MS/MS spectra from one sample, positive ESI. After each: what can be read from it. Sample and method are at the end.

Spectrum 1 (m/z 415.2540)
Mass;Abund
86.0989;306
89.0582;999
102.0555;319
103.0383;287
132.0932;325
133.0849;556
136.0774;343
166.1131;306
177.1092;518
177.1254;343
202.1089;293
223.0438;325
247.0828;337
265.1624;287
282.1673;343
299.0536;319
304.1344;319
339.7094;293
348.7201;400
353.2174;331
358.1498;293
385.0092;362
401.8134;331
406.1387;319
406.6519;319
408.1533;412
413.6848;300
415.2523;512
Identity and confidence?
Ion formula probably C18H39O10+. A better scan would help confirm this. Much of the strong signal is not assigned to this ion. Observed at 2.7 min.

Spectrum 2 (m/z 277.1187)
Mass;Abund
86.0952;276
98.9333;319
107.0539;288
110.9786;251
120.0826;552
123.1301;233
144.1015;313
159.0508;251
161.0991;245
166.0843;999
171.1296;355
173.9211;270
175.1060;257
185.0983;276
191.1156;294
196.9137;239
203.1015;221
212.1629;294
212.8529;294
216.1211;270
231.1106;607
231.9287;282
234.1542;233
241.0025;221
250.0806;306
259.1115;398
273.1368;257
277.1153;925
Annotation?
Ion formula probably C12H18N2NaO4+. Observed at 2.7 min.

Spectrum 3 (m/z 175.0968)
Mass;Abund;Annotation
83.0825;171;
91.0209;100;
91.0531;93;C7H7+
93.0702;93;C7H9+
97.0648;97;C6H9O+
98.9728;76;
111.0814;250;C7H11O+
113.0583;95;
129.0953;95;
134.9429;126;
135.0653;36;
139.0797;124;
157.0080;78;
157.0855;999;C8H13O3+
157.1402;26;
158.0040;107;
158.0940;143;
158.1315;40;
159.1059;159;
175.0970;500;C8H15O4+ precursor
Which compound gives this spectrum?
Ion formula probably C8H15O4+. Observed at 2.8 min.

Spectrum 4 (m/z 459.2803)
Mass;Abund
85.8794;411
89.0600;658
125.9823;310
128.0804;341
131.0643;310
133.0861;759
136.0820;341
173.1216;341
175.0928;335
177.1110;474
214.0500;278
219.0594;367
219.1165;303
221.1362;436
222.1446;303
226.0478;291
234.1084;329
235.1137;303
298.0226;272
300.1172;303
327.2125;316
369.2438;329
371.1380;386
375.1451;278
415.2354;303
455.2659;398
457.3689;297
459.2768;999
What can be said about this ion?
Composition C20H43O11+; not identified further. A better scan would help confirm this. Much of the strong signal is not assigned to this ion. Observed at 2.8 min.

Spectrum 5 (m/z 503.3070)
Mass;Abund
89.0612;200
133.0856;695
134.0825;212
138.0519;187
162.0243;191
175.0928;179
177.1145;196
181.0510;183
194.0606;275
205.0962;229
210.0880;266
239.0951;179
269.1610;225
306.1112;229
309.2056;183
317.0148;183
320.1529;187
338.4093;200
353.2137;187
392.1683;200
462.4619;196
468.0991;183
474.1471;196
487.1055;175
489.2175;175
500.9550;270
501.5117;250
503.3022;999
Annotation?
Ion formula probably C22H47O12+. A better scan would help confirm this. Much of the strong signal is not assigned to this ion. Observed at 2.9 min.

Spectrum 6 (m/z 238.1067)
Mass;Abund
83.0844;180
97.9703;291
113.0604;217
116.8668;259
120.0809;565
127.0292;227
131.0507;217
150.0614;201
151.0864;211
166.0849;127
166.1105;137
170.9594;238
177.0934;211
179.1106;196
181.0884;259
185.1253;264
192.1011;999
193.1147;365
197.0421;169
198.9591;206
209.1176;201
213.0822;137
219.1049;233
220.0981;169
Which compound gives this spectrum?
Low-mass fragments fit 120.0809 C8H10N+, 113.0604 C6H9O2+, 83.0844 C6H11+. Observed at 2.9 min.

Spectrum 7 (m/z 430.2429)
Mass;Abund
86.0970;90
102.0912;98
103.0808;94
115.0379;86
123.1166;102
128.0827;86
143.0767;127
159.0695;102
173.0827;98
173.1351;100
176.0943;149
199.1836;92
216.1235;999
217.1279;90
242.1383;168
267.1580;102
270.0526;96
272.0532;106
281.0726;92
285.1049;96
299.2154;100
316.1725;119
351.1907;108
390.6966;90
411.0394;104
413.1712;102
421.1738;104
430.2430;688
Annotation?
Low-mass fragments fit 123.1166 C9H15+, 86.0970 C5H12N+. Observed at 2.9 min.

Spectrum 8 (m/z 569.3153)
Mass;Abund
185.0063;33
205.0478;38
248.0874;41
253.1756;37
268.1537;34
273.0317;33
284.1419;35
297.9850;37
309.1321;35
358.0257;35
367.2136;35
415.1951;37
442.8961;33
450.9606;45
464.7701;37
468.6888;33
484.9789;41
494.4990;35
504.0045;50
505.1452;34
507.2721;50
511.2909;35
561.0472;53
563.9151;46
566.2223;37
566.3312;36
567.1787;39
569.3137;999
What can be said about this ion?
Ion formula probably C24H50NaO13+. This ion alone may not settle the call. Observed at 2.9 min.

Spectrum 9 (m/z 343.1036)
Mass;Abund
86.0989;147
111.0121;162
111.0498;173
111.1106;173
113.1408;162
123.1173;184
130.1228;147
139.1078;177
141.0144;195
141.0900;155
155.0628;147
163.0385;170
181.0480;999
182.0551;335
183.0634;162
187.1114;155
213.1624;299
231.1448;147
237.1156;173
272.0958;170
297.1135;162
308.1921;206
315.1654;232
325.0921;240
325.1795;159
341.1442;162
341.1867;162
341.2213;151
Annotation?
Ion formula probably C15H19O9+. A better scan would help confirm this. Much of the strong signal is not assigned to this ion. Observed at 3.0 min.

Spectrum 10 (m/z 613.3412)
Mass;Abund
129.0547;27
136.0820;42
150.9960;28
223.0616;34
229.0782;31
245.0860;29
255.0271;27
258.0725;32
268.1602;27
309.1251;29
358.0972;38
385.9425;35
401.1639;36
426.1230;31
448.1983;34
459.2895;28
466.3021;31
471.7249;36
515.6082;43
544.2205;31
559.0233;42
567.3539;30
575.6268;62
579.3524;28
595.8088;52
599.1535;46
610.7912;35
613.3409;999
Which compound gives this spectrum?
Ion formula probably C26H54NaO14+. This ion alone may not settle the call. Observed at 3.1 min.

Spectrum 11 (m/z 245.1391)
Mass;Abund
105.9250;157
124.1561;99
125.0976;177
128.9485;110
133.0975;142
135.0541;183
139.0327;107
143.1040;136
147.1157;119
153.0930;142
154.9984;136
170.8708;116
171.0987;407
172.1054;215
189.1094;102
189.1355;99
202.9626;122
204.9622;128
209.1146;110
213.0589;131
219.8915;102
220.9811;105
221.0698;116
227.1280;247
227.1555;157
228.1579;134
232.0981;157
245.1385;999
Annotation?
Composition C12H21O5+; not identified further. A better scan would help confirm this. Much of the strong signal is not assigned to this ion. Observed at 3.1 min.

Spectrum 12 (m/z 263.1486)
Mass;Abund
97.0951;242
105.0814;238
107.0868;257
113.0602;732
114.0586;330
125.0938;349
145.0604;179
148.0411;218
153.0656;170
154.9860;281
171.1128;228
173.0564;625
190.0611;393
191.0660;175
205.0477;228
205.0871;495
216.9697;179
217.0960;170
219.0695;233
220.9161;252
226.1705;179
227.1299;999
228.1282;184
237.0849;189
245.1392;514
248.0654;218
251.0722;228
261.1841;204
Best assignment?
Low-mass fragments fit 113.0602 C6H9O2+. Observed at 3.1 min.

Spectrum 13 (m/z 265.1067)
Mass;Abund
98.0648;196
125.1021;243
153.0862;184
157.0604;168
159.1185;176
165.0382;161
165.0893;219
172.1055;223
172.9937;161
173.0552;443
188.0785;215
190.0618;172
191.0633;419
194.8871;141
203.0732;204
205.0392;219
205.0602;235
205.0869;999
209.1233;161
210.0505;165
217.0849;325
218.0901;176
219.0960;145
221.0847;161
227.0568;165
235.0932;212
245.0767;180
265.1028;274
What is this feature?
Ion formula probably C12H18NaO5+. Much of the strong signal is not assigned to this ion. Observed at 3.2 min.

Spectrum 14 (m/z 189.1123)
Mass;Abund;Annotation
80.9410;32;
83.0971;26;
85.0648;43;C5H9O+
97.1002;135;C7H13+
98.1033;39;
107.0895;98;
111.0812;48;C7H11O+
119.1049;44;
121.9653;28;
122.0642;47;
125.0966;312;C8H13O+
126.0947;36;
126.9508;27;
135.0775;66;
143.1056;34;C8H15O2+
148.0387;32;
149.9664;31;
153.0878;30;
158.0615;54;
167.9767;30;
170.8839;36;
170.9958;18;
171.1015;736;C9H15O3+
172.1055;29;
179.0654;41;
189.1130;999;C9H17O4+ precursor
Which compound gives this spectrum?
Tentatively Azelaic acid, O=C(O)CCCCCCCC(=O)O (C9H16O4, [M+H]+). Class: Fatty Acyls. A better scan would help confirm this. Observed at 3.2 min.
Candidates for C9H16O4 [M+H]+, with the chance of each: Azelaic acid, O=C(O)CCCCCCCC(=O)O: 0.64 | other: 0.36

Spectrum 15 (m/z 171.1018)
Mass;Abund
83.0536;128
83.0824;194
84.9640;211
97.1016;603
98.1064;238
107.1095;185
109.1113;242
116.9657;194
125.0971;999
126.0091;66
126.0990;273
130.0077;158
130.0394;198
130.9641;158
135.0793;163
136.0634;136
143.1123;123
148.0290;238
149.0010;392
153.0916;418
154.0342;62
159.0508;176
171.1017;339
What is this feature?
Composition C9H15O3+; not identified further. A better scan would help confirm this. Observed at 3.2 min.

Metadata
Organism: Homo sapiens
Mass spectrometer: maXis
Extract: ethanol-water (1:1)
Material: hand skin swab
Method: C18 reverse phase, ESI positive, maXis
Clinical group: healthy
Title: Trace detection of skin molecules on objects Volunteers 1-11 MS/MS Data
Tags: proteomics
Repository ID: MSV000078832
